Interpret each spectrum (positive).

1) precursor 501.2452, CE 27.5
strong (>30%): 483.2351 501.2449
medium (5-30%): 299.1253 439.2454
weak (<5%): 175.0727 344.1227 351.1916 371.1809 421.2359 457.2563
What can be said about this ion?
Best ion formula, uncertain: C26H38NaO8+. (p = 0.79).
Peak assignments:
299.1253 = C16H20NaO4+
439.2454 = C25H36NaO5+
483.2351 = C26H36NaO7+
501.2449 = precursor

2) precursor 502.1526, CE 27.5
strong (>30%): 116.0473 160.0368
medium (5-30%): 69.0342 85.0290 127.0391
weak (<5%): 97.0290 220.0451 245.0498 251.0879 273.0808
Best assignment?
Candidate ion formulas, none certain: C19H29NNaO13+ (93% of fragment height). By mass alone: 127.0391 C6H7O3+, 85.0290 C4H5O2+, 69.0342 C4H5O+.

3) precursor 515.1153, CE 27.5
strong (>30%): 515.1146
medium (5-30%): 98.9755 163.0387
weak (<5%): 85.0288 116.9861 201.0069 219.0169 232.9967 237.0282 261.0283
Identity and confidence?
By mass alone: 85.0288 C4H5O2+.

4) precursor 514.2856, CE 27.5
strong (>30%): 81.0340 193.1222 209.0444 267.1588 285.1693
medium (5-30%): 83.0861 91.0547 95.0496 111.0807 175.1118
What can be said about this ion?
C22H44NO12+; most likely C22H40O12 as [M+NH4]+. No structure assigned. (p = 0.95).
Peak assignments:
81.0340 = C5H5O+
83.0861 = C6H11+
91.0547 = C7H7+
95.0496 = C6H7O+
111.0807 = C7H11O+
175.1118 = C12H15O+
193.1222 = C12H17O2+
209.0444 = C10H9O5+
267.1588 = C15H23O4+

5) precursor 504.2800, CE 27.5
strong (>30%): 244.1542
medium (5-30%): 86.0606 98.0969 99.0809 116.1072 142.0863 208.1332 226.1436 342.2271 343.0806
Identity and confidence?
Best ion formula, uncertain: C24H42NO10+. (p = 0.81).
Peak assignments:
86.0606 = C4H8NO+
98.0969 = C6H12N+
99.0809 = C6H11O+
116.1072 = C6H14NO+
142.0863 = C7H12NO2+
208.1332 = C12H18NO2+
226.1436 = C12H20NO3+
244.1542 = C12H22NO4+
342.2271 = C18H32NO5+

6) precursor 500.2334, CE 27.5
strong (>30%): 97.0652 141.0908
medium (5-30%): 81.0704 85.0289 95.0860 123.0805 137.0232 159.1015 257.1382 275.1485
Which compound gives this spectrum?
C20H38NO13+; most likely C20H34O13 as [M+NH4]+. No structure assigned. (p = 0.81).
Peak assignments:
81.0704 = C6H9+
85.0289 = C4H5O2+
95.0860 = C7H11+
97.0652 = C6H9O+
123.0805 = C8H11O+
137.0232 = C7H5O3+
141.0908 = C8H13O2+
159.1015 = C8H15O3+
257.1382 = C13H21O5+
275.1485 = C13H23O6+

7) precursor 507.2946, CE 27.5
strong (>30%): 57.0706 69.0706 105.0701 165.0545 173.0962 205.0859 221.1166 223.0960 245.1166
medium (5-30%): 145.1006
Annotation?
Best ion formula, uncertain: C28H43O8+. (p = 0.87).
Peak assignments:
57.0706 = C4H9+
69.0706 = C5H9+
105.0701 = C8H9+
145.1006 = C11H13+
165.0545 = C9H9O3+
173.0962 = C12H13O+
205.0859 = C12H13O3+
221.1166 = C13H17O3+
223.0960 = C12H15O4+
245.1166 = C15H17O3+

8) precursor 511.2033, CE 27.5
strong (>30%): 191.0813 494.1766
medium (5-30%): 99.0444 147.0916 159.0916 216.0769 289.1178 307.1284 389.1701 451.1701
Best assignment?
Candidate ion formulas, none certain: C22H31N4O10+ (100% of fragment height). Assuming C22H31N4O10+: fragment formulas: 494.1766 C22H28N3O10+, 451.1701 C21H27N2O9+, 389.1701 C20H25N2O6+, 307.1284 C15H19N2O5+, 289.1178 C15H17N2O4+, 216.0769 C11H10N3O2+, 191.0813 C10H11N2O2+, 159.0916 C10H11N2+, 147.0916 C9H11N2+, 99.0444 C5H7O2+. Losses from the precursor: NH3 to 494.1766.

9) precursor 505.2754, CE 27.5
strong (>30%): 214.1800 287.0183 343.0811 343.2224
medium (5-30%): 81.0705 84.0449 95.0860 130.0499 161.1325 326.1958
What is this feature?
Losses from the precursor: C6H10O5 to 343.2224. By mass alone: 161.1325 C12H17+, 130.0499 C5H8NO3+, 95.0860 C7H11+, 84.0449 C4H6NO+, 81.0705 C6H9+.

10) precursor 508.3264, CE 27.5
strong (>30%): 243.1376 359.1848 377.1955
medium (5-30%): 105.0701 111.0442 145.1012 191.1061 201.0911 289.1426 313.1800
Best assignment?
Best ion formula, uncertain: C28H46NO7+. (p = 0.59).
Peak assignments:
105.0701 = C8H9+
111.0442 = C6H7O2+
145.1012 = C11H13+
191.1061 = C12H15O2+
201.0911 = C13H13O2+
243.1376 = C16H19O2+
289.1426 = C17H21O4+
377.1955 = C21H29O6+

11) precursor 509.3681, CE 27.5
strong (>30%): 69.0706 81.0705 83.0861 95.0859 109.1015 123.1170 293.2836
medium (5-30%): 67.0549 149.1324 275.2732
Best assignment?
Best ion formula, uncertain: C26H53O9+. (p = 0.58).
Peak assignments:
67.0549 = C5H7+
69.0706 = C5H9+
81.0705 = C6H9+
83.0861 = C6H11+
95.0859 = C7H11+
109.1015 = C8H13+
123.1170 = C9H15+
149.1324 = C11H17+
275.2732 = C20H35+

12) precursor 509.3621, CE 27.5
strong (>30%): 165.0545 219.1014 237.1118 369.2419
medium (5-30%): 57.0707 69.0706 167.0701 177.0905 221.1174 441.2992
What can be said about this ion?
Best ion formula, uncertain: C33H49O4+. (p = 0.78).
Peak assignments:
57.0707 = C4H9+
69.0706 = C5H9+
165.0545 = C9H9O3+
167.0701 = C9H11O3+
177.0905 = C11H13O2+
219.1014 = C13H15O3+
221.1174 = C13H17O3+
237.1118 = C13H17O4+
369.2419 = C24H33O3+
441.2992 = C28H41O4+

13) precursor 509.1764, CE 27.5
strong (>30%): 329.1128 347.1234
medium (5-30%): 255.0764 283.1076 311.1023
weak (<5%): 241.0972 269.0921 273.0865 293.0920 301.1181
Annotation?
C23H29N2O11+; most likely C23H28N2O11 as [M+H]+. No structure assigned. (p = 0.76).
Peak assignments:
255.0764 = C14H11N2O3+
269.0921 = C15H13N2O3+
283.1076 = C16H15N2O3+
311.1023 = C17H15N2O4+
329.1128 = C17H17N2O5+
347.1234 = C17H19N2O6+

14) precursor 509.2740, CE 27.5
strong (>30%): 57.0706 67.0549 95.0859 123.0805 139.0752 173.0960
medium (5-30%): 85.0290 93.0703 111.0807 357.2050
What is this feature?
Best ion formula, uncertain: C27H41O9+. (p = 0.81).
Peak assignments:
57.0706 = C4H9+
67.0549 = C5H7+
85.0290 = C4H5O2+
93.0703 = C7H9+
95.0859 = C7H11+
111.0807 = C7H11O+
123.0805 = C8H11O+
139.0752 = C8H11O2+
173.0960 = C12H13O+
357.2050 = C22H29O4+

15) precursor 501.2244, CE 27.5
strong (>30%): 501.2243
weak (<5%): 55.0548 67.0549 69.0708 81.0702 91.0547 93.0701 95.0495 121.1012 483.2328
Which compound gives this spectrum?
Best ion formula, uncertain: C29H34NaO6+. (p = 0.61).
Peak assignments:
55.0548 = C4H7+
67.0549 = C5H7+
69.0708 = C5H9+
81.0702 = C6H9+
91.0547 = C7H7+
93.0701 = C7H9+
95.0495 = C6H7O+
121.1012 = C9H13+
501.2243 = precursor

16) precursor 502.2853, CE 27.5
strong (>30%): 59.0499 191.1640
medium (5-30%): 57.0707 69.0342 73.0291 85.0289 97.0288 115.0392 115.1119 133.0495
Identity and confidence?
By mass alone: 115.1119 C7H15O+, 115.0392 C5H7O3+, 97.0288 C5H5O2+, 85.0289 C4H5O2+, 73.0291 C3H5O2+, 69.0342 C4H5O+.

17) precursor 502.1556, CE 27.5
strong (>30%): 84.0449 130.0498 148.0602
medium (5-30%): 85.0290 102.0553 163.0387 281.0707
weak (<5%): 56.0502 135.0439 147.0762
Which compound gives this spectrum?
By mass alone: 130.0498 C5H8NO3+, 102.0553 C4H8NO2+, 85.0290 C4H5O2+, 84.0449 C4H6NO+.

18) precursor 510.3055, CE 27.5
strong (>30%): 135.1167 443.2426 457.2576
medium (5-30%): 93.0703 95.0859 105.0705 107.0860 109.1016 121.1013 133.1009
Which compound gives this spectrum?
Best ion formula, uncertain: C27H44NO8+. (p = 0.83).
Peak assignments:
93.0703 = C7H9+
95.0859 = C7H11+
105.0705 = C8H9+
107.0860 = C8H11+
109.1016 = C8H13+
121.1013 = C9H13+
133.1009 = C10H13+
135.1167 = C10H15+
443.2426 = C26H35O6+
457.2576 = C27H37O6+

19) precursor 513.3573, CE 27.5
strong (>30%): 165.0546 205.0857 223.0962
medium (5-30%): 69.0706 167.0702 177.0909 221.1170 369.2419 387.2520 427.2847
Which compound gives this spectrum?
C32H49O5+; most likely C32H48O5 as [M+H]+. No structure assigned. (p = 0.82).
Peak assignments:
69.0706 = C5H9+
165.0546 = C9H9O3+
167.0702 = C9H11O3+
177.0909 = C11H13O2+
205.0857 = C12H13O3+
221.1170 = C13H17O3+
223.0962 = C12H15O4+
369.2419 = C24H33O3+
387.2520 = C24H35O4+
427.2847 = C27H39O4+

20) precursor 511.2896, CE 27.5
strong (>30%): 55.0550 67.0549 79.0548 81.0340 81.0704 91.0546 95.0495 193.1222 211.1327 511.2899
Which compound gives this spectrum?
C27H43O9+; most likely C27H42O9 as [M+H]+. No structure assigned. (p = 0.75).
Peak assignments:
55.0550 = C4H7+
67.0549 = C5H7+
79.0548 = C6H7+
81.0340 = C5H5O+
81.0704 = C6H9+
91.0546 = C7H7+
95.0495 = C6H7O+
193.1222 = C12H17O2+
211.1327 = C12H19O3+
511.2899 = precursor

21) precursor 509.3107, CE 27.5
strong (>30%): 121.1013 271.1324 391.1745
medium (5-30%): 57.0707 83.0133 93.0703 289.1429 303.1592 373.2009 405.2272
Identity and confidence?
Candidate ion formulas, none certain: C28H45O8+ (82% of fragment height). The first would be C28H44O8 as [M+H]+. Assuming C28H45O8+: fragment formulas: 405.2272 C23H33O6+, 303.1592 C18H23O4+, 289.1429 C17H21O4+, 271.1324 C17H19O3+, 121.1013 C9H13+, 93.0703 C7H9+, 83.0133 C4H3O2+, 57.0707 C4H9+.

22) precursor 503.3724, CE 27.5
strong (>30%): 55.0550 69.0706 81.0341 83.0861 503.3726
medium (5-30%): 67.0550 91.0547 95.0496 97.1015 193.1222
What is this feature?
Best ion formula, uncertain: C31H51O5+. (p = 0.90).
Peak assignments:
55.0550 = C4H7+
67.0550 = C5H7+
69.0706 = C5H9+
81.0341 = C5H5O+
83.0861 = C6H11+
91.0547 = C7H7+
95.0496 = C6H7O+
97.1015 = C7H13+
193.1222 = C12H17O2+
503.3726 = precursor

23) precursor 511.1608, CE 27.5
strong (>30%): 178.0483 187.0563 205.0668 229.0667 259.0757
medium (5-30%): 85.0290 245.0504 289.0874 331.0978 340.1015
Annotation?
Losses from the precursor: C6H12O6 to 331.0978, C12H20O10 to 187.0563. By mass alone: 85.0290 C4H5O2+.

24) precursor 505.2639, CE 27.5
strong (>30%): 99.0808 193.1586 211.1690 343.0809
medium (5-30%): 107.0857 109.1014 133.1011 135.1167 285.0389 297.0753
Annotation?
C24H41O11+; most likely C24H40O11 as [M+H]+. No structure assigned. (p = 0.88).
Peak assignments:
99.0808 = C6H11O+
107.0857 = C8H11+
109.1014 = C8H13+
133.1011 = C10H13+
135.1167 = C10H15+
193.1586 = C13H21O+
211.1690 = C13H23O2+

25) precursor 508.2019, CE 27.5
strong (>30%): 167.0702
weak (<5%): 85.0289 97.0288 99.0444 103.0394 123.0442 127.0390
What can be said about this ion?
[M+NH4]+ of C21H30O13; a weak lead is Tectoruside, COc1cc(C(C)=O)ccc1OC1OC(COC2OC(CO)C(O)C(O)C2O)C(O)C(O)C1O or something close to it. (p = 0.51).
Structure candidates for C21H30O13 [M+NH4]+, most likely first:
Tectoruside, COc1cc(C(C)=O)ccc1OC1OC(COC2OC(CO)C(O)C(O)C2O)C(O)C(O)C1O, p=0.13
COc1cc(CO)cc(OC)c1OC1OC(COC(=O)CC(C)(O)CC(=O)O)C(O)C(O)C1O (in silico), p=0.04
none of these, p=0.83
Peak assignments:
103.0394 = C4H7O3+
127.0390 = C6H7O3+
167.0702 = C9H11O3+

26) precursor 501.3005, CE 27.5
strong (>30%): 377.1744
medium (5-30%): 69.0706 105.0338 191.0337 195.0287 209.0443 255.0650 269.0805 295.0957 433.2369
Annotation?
Candidate ion formulas, none certain: C25H45N2O6S+ (97% of fragment height). By mass alone: 69.0706 C5H9+.

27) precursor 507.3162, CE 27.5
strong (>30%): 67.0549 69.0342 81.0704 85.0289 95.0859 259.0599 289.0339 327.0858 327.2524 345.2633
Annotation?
Best ion formula, uncertain: C25H47O10+. (p = 0.77).
Peak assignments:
67.0549 = C5H7+
69.0342 = C4H5O+
81.0704 = C6H9+
85.0289 = C4H5O2+
95.0859 = C7H11+
327.2524 = C19H35O4+
345.2633 = C19H37O5+

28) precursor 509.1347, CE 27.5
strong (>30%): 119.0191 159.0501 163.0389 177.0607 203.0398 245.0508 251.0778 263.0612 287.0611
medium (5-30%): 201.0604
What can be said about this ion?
Unassigned.

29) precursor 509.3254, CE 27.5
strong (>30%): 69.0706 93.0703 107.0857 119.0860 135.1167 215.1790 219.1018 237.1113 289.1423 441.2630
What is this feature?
Best ion formula, uncertain: C32H45O5+. (p = 0.83).
Peak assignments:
69.0706 = C5H9+
93.0703 = C7H9+
107.0857 = C8H11+
119.0860 = C9H11+
135.1167 = C10H15+
215.1790 = C16H23+
219.1018 = C13H15O3+
441.2630 = C27H37O5+

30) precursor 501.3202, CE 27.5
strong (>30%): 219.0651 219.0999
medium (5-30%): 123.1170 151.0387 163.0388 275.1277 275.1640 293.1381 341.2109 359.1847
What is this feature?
By mass alone: 123.1170 C9H15+.

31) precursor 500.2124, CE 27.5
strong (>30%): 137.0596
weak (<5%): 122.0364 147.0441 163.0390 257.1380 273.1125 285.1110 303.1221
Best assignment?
[M+NH4]+ of C23H30O11; a weak lead is COc1cc(C(CO)C(O)c2ccc(OC3OC(CO)C(O)C(O)C3O)c(OC)c2)ccc1O or something close to it. (p = 0.50).
Structure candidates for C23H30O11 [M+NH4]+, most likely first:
Hovetrichoside A, COc1cc(C(CO)C(OC2OC(CO)C(O)C(O)C2O)c2ccc(O)c(OC)c2)ccc1O, p=0.12
COc1cc(C(CO)C(O)c2ccc(OC3OC(CO)C(O)C(O)C3O)c(OC)c2)ccc1O, p=0.11
none of these, p=0.77
Peak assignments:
137.0596 = C8H9O2+
273.1125 = C16H17O4+

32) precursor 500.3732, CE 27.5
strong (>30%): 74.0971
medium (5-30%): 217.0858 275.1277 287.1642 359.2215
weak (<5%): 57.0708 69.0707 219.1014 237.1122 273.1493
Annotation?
Best ion formula, uncertain: C31H50NO4+. (p = 0.59).
Peak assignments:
74.0971 = C4H12N+
217.0858 = C13H13O3+
219.1014 = C13H15O3+
275.1277 = C16H19O4+
287.1642 = C18H23O3+
359.2215 = C22H31O4+

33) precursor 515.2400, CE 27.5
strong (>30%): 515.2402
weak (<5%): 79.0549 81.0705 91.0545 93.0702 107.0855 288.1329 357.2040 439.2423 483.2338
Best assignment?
By mass alone: 107.0855 C8H11+, 93.0702 C7H9+, 91.0545 C7H7+, 81.0705 C6H9+, 79.0549 C6H7+.

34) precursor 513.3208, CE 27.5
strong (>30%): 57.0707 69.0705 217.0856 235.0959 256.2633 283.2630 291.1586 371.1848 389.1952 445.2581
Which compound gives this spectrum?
Losses from the precursor: C5H8 to 445.2581. By mass alone: 69.0705 C5H9+.

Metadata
Study organism: Hypericum longistylum
Acquired on: Q Exactive
Dataset: Reference metabolome of Hypericum longistylum, several tissues, redundant spectra removed
